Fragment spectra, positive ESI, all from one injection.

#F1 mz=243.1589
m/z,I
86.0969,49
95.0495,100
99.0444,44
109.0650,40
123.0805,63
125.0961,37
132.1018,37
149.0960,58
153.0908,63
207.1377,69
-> Neutral losses: 2 H2O to 207.1377. Fragments with one fitting formula: 123.0805 C8H11O+, 109.0650 C7H9O+, 99.0444 C5H7O2+, 95.0495 C6H7O+, 86.0969 C5H12N+. Eluted at 2.1 min.

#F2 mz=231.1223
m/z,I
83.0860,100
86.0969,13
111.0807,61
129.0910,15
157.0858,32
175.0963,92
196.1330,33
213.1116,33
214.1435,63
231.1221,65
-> Neutral losses: H2O to 213.1116. Fragments with one fitting formula: 111.0807 C7H11O+, 86.0969 C5H12N+, 83.0860 C6H11+. Eluted at 2.2 min.

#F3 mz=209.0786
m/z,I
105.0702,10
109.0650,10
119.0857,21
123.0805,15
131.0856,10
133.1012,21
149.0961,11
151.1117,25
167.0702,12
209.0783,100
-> Fragments with one fitting formula: 123.0805 C8H11O+, 109.0650 C7H9O+. Eluted at 2.1 min.

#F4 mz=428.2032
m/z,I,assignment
86.0969,15,C5H12N+
87.0446,5,C4H7O2+
89.0601,3,
104.1073,83,C5H14NO+
105.1105,5,
124.9998,5,C2H6O4P+
184.0732,100,C5H15NO4P+
185.0766,6,
410.1931,8,C17H33NO8P+
428.2025,27,C17H35NO9P+ (precursor)
-> Probably LPC 9:1;O2, C17H34NO9P, as [M+H]+. Estimated probability 0.77. Eluted at 2.3 min.

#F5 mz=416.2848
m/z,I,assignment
89.0602,100,C4H9O2+
90.0634,5,
133.0859,85,
134.0892,6,
177.1119,31,C8H17O4+
221.1381,6,C10H21O5+
327.2010,5,C14H31O8+
371.2270,62,C16H35O9+
372.2306,14,
416.2848,18,C18H42NO9+ (precursor)
-> Likely formula C18H38O9 ([M+NH4]+, ion C18H42NO9+). Likely class: Organooxygen compounds. Estimated probability 0.84. Eluted at 2.1 min.
Ranked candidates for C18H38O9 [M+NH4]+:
- 3,6,9,12,15,18,21,24-octaoxahexacosan-1-ol, CCOCCOCCOCCOCCOCCOCCOCCOCCO, p=41%
- none of these, p=59%

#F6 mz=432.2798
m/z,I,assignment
85.0289,25,C4H5O2+
87.0445,25,C4H7O2+
89.0601,100,C4H9O2+
97.0288,26,C5H5O2+
115.0391,36,C5H7O3+
133.0495,39,C5H9O4+
133.0858,74,
177.1119,25,C8H17O4+
303.0855,24,
415.2533,24,C18H39O10+
-> Tentatively Nonaethylene glycol, OCCOCCOCCOCCOCCOCCOCCOCCOCCO (C18H38O10, [M+NH4]+). Estimated probability 0.69. Eluted at 2.3 min.
Ranked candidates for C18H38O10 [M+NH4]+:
- Nonaethylene glycol, OCCOCCOCCOCCOCCOCCOCCOCCOCCO, p=69%
- none of these, p=31%

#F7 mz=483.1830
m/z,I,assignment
137.0597,1,C8H9O2+
138.0631,1,
140.0699,1,
275.0733,1,C9H16NaO8+
303.0861,1,
351.1421,1,C16H24NaO7+
483.1833,100,C21H32NaO11+ (precursor)
-> Likely formula C21H32O11 ([M+Na]+, ion C21H32NaO11+). This scan alone may not settle the call. Estimated probability 0.91. Eluted at 2.2 min.

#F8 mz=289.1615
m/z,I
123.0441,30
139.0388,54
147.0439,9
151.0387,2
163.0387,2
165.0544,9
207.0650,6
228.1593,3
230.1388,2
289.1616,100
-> Best ion formula, uncertain: C12H26NaO6+. Another ion of the same compound would help confirm this. Eluted at 2.1 min.

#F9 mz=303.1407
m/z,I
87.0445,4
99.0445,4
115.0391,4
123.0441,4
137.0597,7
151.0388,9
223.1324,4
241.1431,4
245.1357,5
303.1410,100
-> Fragments with one fitting formula: 123.0441 C7H7O2+, 99.0445 C5H7O2+, 87.0445 C4H7O2+. Eluted at 2.1 min.

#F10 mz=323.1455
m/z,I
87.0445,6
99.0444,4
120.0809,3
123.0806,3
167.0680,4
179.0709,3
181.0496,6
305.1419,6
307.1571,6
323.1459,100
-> Fragments with one fitting formula: 123.0806 C8H11O+, 120.0809 C8H10N+, 99.0444 C5H7O2+, 87.0445 C4H7O2+. Eluted at 2.2 min.

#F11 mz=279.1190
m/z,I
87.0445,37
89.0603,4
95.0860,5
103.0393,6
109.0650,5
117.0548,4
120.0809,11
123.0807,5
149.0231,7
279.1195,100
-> Fragments with one fitting formula: 123.0807 C8H11O+, 117.0548 C5H9O3+, 109.0650 C7H9O+, 103.0393 C4H7O3+, 95.0860 C7H11+, 89.0603 C4H9O2+, 87.0445 C4H7O2+. Tentative formulas, best first: C10H19N2O7+ (score 0.11, explains 69%). Eluted at 2.1 min.

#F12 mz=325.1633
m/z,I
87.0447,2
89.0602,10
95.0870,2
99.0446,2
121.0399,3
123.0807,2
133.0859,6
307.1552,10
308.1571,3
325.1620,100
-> Best ion formula, uncertain: C15H26NaO6+. Eluted at 2.0 min.

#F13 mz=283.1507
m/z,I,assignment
89.0602,16,C4H9O2+
95.0496,4,C6H7O+
99.0444,9,C5H7O2+
133.0860,9,
225.1094,4,C10H18NaO4+
247.1324,4,
265.1416,22,C13H22NaO4+
266.1444,4,
267.1806,5,
283.1510,100,C13H24NaO5+ (precursor)
-> Likely formula C13H24O5 ([M+Na]+, ion C13H24NaO5+). This scan alone may not settle the call. Estimated probability 0.75. Eluted at 2.0 min.

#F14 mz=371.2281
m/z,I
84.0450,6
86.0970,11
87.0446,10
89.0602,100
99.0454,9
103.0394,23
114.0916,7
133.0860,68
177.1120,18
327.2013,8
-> Fragments with one fitting formula: 114.0916 C6H12NO+, 103.0394 C4H7O3+, 89.0602 C4H9O2+, 87.0446 C4H7O2+, 86.0970 C5H12N+, 84.0450 C4H6NO+. Tentative formulas, best first: C17H31N4O5+ (score 0.09, explains 69%). Eluted at 2.1 min.

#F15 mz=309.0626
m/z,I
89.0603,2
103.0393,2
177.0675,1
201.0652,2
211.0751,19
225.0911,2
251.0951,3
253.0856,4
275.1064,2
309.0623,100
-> Composition C9H20NaO6P2+; not identified further. Another ion of the same compound would help confirm this. Eluted at 2.0 min.

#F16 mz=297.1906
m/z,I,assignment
87.0445,100,C4H7O2+
89.0602,58,C4H9O2+
95.0495,5,C6H7O+
99.0444,7,C5H7O2+
103.0757,64,C5H11O2+
117.0548,6,C5H9O3+
133.0859,29,
147.1014,14,C7H15O3+
177.1121,5,C8H17O4+
281.1631,5,
-> Tentatively hexaethylene glycol monomethyl ether, COCCOCCOCCOCCOCCOCCO (C13H28O7, [M+H]+). Estimated probability 0.60. Eluted at 2.1 min.
Ranked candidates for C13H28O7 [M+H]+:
- hexaethylene glycol monomethyl ether, COCCOCCOCCOCCOCCOCCO, p=60%
- none of these, p=40%

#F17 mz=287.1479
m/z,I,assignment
107.0494,29,C7H7O+
123.0442,39,C7H7O2+
135.0804,17,C9H11O+
139.0389,11,C7H7O3+
163.0751,52,
167.0701,100,C9H11O3+
168.0733,11,
195.1014,41,C11H15O3+
207.1380,12,C13H19O2+
213.1119,42,C11H17O4+
-> Likely formula C14H22O6 ([M+H]+, ion C14H23O6+). Estimated probability 0.87. Eluted at 2.1 min.
Ranked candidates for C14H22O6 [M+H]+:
- COc1cc(CCCO)cc(OC)c1OC(CO)CO, p=14%
- none of these, p=86%

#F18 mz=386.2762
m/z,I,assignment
87.0445,13,C4H7O2+
89.0601,100,C4H9O2+
103.0756,32,C5H11O2+
133.0858,83,
147.1014,20,C7H15O3+
177.1119,28,C8H17O4+
283.1746,34,C12H27O7+
341.2163,30,C15H33O8+
371.2266,19,
386.2816,23,
-> Best ion formula, uncertain: C17H40NO8+. Estimated probability 0.57. Eluted at 2.2 min.

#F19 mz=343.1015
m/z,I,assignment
81.0340,8,C5H5O+
89.0601,11,C4H9O2+
133.0859,8,
140.0467,6,
155.0700,6,C8H11O3+
181.0493,100,C9H9O4+
182.0527,13,
325.0914,8,C15H17O8+
327.2005,5,
343.0997,5,C15H19O9+ (precursor)
-> [M+H-H2O]+ of C15H20O10; a weak lead is COc1cc(C(=O)OCC2OC(O)C(O)C(O)C2O)cc(OC)c1O or something close to it. Estimated probability 0.51. Eluted at 2.2 min.
Ranked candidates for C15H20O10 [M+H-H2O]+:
- COc1cc(C(=O)OCC2OC(O)C(O)C(O)C2O)cc(OC)c1O, p=37%
- Benzoic acid + 1O, 2MeO, O-Hex, COc1cc(C(=O)OC2OC(CO)C(O)C(O)C2O)cc(OC)c1O, p=9%
- none of these, p=54%

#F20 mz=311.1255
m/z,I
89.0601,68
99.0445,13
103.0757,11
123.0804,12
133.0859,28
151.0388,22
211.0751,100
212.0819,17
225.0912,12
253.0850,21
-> Fragments with one fitting formula: 103.0757 C5H11O2+, 99.0445 C5H7O2+, 89.0601 C4H9O2+. Tentative formulas, best first: C17H20NaO4+ (score 0.10, explains 93%). Eluted at 2.2 min.

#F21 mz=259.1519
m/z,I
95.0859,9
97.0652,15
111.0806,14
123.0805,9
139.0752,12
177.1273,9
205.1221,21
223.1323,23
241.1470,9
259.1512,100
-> Neutral losses: 2 H2O to 223.1323, 3 H2O to 205.1221. Fragments with one fitting formula: 95.0859 C7H11+. Eluted at 2.2 min.

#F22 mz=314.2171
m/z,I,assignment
89.0602,67,C4H9O2+
90.0634,4,
103.0757,100,C5H11O2+ from *CCOCCOC
104.0790,6,
133.0859,47,
134.0891,5,
147.1014,30,C7H15O3+ from *CCOCCOCCOC
177.1119,13,
297.1904,57,C13H29O7+
298.1938,11,
-> [M+NH4]+ of C13H28O7, probably hexaethylene glycol monomethyl ether, COCCOCCOCCOCCOCCOCCO. Likely class: Organooxygen compounds. Estimated probability 0.79. Eluted at 2.1 min.
Ranked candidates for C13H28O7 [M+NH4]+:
- hexaethylene glycol monomethyl ether, COCCOCCOCCOCCOCCOCCO, p=79%
- none of these, p=21%

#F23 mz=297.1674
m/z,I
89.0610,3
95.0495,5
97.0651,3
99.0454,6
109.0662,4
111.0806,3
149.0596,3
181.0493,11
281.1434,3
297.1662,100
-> Fragments with one fitting formula: 111.0806 C7H11O+, 97.0651 C6H9O+, 95.0495 C6H7O+. Eluted at 2.2 min.

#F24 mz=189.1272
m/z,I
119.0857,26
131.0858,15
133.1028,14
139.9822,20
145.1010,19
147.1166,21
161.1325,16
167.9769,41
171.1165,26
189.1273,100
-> Composition C13H17O+; not identified further. Eluted at 2.1 min.

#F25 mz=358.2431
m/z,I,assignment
89.0601,76,C4H9O2+
90.0635,4,
103.0756,100,C5H11O2+ from *CCOCCOC
104.0789,6,
133.0859,55,
147.1014,41,C7H15O3+ from *CCOCCOCCOC
148.1047,4,
177.1119,14,C8H17O4+
341.2164,42,C15H33O8+
342.2203,9,
-> [M+NH4]+ of C15H32O8, probably COCCOCCOCCOCCOCCOCCOCCO. Likely class: Organooxygen compounds. Estimated probability 0.76. Eluted at 2.2 min.
Ranked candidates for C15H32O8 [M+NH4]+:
- COCCOCCOCCOCCOCCOCCOCCO, p=76%
- none of these, p=24%

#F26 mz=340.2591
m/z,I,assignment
96.0812,22,C6H10N+
113.1076,11,C6H13N2+
114.0916,25,C6H12NO+
209.1647,49,C12H21N2O+
210.1679,8,
227.1751,24,C12H23N2O2+
297.1905,12,
322.2485,100,C18H32N3O2+
323.2516,24,
340.2591,97,C18H34N3O3+ (precursor)
-> Tentatively O=C1CCCCCNC(=O)CCCCCNC(=O)CCCCCN1 (C18H33N3O3, [M+H]+). Estimated probability 0.51. Eluted at 2.0 min.
Ranked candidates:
- O=C1CCCCCNC(=O)CCCCCNC(=O)CCCCCN1 as [M+H]+, p=51%
- 6-[6-(6-aminohexanoylamino)hexanoylamino]hexanoic acid, NCCCCCC(=O)NCCCCCC(=O)NCCCCCC(=O)O as [M+H-H2O]+, p=4%
- none of these, p=45%

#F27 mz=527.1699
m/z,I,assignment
140.0681,13,
211.0752,11,C14H11O2+
220.0740,7,C12H12O4+•
221.0777,5,C10H14NaO4+
311.1323,5,
329.0838,11,C12H18NaO9+
393.2095,6,
465.1719,12,C21H30NaO10+
467.1524,6,C20H28NaO11+
527.1730,100,C22H32NaO13+ (precursor)
-> Best ion formula, uncertain: C22H32NaO13+. This scan alone may not settle the call. Estimated probability 0.66. Eluted at 2.1 min.

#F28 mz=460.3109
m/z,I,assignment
87.0445,6,C4H7O2+
89.0602,100,C4H9O2+
133.0859,90,
134.0892,7,
177.1119,29,C8H17O4+
221.1378,6,C10H21O5+
265.1421,9,
415.2531,44,C18H39O10+
416.2565,11,
460.3109,18,C20H46NO10+ (precursor)
-> Tentatively PEG-10EO, CCOCCOCCOCCOCCOCCOCCOCCOCCOCCO (C20H42O10, [M+NH4]+). Estimated probability 0.55. Eluted at 2.2 min.
Ranked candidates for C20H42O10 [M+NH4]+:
- PEG-10EO, CCOCCOCCOCCOCCOCCOCCOCCOCCOCCO, p=55%
- none of these, p=45%

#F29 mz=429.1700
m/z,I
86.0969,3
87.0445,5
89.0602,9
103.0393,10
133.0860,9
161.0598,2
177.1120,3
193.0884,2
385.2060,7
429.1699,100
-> Fragments with one fitting formula: 103.0393 C4H7O3+, 89.0602 C4H9O2+, 87.0445 C4H7O2+, 86.0969 C5H12N+. Eluted at 2.1 min.

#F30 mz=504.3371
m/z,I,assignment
87.0445,7,C4H7O2+
89.0602,100,C4H9O2+
90.0634,4,
133.0859,84,
134.0892,6,
177.1119,32,C8H17O4+
221.1382,6,C10H21O5+
459.2793,30,C20H43O11+
460.2823,8,
504.3366,18,C22H50NO11+ (precursor)
-> Tentatively CCOCCOCCOCCOCCOCCOCCOCCOCCOCCOCCO (C22H46O11, [M+NH4]+). Estimated probability 0.64. Eluted at 2.3 min.
Ranked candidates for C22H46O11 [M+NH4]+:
- CCOCCOCCOCCOCCOCCOCCOCCOCCOCCOCCO, p=64%
- OCCOCCOCCOCCOCCCCOCCOCCOCCOCCOCCO, p=3%
- none of these, p=33%

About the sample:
Source given for the study: environmental samples
Instrument: Q Exactive
Run details: material: surface swab; setting: roommates apartment; extract: 50% ethanol swab
Data set: MS Human Habitat Group 4
